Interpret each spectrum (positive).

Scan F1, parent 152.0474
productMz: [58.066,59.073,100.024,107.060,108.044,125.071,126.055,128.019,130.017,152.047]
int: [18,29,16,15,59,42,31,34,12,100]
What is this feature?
Tentative composition C6H11KNO+. This ion alone may not settle the call. Some main peaks are unassigned, so the spectrum may be mixed. Eluted at 8.8 min.

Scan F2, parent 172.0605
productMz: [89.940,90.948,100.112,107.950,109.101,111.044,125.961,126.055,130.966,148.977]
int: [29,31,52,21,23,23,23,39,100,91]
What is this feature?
Tentative composition C7H10NO4+. A better scan would help confirm this. Some main peaks are unassigned, so the spectrum may be mixed. Eluted at 8.8 min.

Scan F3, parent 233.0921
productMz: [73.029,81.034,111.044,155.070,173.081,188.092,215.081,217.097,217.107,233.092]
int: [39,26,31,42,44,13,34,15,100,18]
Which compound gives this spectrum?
Ion formula C12H13N2O3+; adduct and structure open. (p = 0.97). Eluted at 8.6 min.
Assigned peaks: m/z 233.092 C12H13N2O3+ (precursor) | m/z 215.081 C12H11N2O2+ loss of H2O | m/z 155.070 C8H11O3+ loss of C4H2N2 | m/z 111.044 C6H7O2+ | m/z 81.034 C5H5O+ | m/z 73.029 C3H5O2+

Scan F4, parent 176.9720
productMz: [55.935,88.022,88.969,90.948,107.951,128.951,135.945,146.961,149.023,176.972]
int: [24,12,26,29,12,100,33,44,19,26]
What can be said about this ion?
Reads as inorganic or metal-containing ion. (p = 0.80). Eluted at 8.6 min.

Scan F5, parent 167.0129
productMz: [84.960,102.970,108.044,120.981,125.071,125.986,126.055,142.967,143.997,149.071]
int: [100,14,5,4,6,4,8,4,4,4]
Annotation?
Probably not a sample metabolite as such: calcium adduct ion, CaC5H7N2O2+. (p = 0.65). Eluted at 8.8 min.

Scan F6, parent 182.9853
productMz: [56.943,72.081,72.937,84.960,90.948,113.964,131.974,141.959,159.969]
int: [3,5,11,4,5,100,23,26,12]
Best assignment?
Reads as inorganic or metal-containing ion. (p = 0.80). Eluted at 8.8 min.

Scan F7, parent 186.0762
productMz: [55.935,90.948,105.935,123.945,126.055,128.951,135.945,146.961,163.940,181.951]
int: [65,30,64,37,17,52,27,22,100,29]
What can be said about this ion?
Reads as inorganic or metal-containing ion. A better scan would help confirm this. (p = 0.78). Eluted at 8.8 min.

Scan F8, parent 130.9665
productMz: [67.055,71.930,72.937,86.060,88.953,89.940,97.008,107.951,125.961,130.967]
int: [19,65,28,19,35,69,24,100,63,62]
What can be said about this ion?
Probably not a sample metabolite as such: iron adduct ion, FeC2H5NO2+. (p = 0.97). Eluted at 8.8 min.

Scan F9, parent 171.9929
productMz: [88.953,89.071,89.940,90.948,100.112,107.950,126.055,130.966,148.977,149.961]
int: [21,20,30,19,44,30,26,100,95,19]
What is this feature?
Probably not a sample metabolite as such: iron adduct ion, FeC4H8N2O2+. (p = 0.87). Eluted at 8.6 min.

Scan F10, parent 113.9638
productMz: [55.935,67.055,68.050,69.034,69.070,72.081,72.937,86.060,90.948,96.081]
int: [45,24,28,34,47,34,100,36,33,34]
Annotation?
Probably not a sample metabolite as such: iron adduct ion, FeC2H4NO+. A better scan would help confirm this. (p = 0.95). Eluted at 8.8 min.

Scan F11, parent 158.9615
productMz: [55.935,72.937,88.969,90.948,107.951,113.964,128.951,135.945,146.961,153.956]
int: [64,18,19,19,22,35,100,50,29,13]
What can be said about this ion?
Reads as inorganic or metal-containing ion. (p = 0.80). Eluted at 8.8 min.

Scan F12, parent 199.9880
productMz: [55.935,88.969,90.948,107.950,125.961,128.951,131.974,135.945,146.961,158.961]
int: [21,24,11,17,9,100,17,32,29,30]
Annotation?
Reads as inorganic or metal-containing ion. (p = 0.80). Eluted at 8.6 min.

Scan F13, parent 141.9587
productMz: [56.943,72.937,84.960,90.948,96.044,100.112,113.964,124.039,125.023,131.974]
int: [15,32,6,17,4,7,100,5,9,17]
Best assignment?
Reads as inorganic or metal-containing ion. (p = 0.80). Eluted at 8.8 min.

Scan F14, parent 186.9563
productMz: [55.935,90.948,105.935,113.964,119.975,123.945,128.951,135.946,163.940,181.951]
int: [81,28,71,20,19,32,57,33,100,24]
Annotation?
Reads as inorganic or metal-containing ion. (p = 0.80). Eluted at 8.7 min.

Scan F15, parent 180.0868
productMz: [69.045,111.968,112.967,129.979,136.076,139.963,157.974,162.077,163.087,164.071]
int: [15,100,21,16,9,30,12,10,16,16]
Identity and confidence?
C6H14NO5+; most likely C6H13NO5 as [M+H]+. No structure assigned. Some main peaks are unassigned, so the spectrum may be mixed. Eluted at 8.6 min.

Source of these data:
Source: Homo sapiens
Instrument: Q Exactive
Study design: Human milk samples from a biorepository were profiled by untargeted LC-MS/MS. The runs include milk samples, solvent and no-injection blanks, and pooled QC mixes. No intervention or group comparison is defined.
Sample: material: human milk
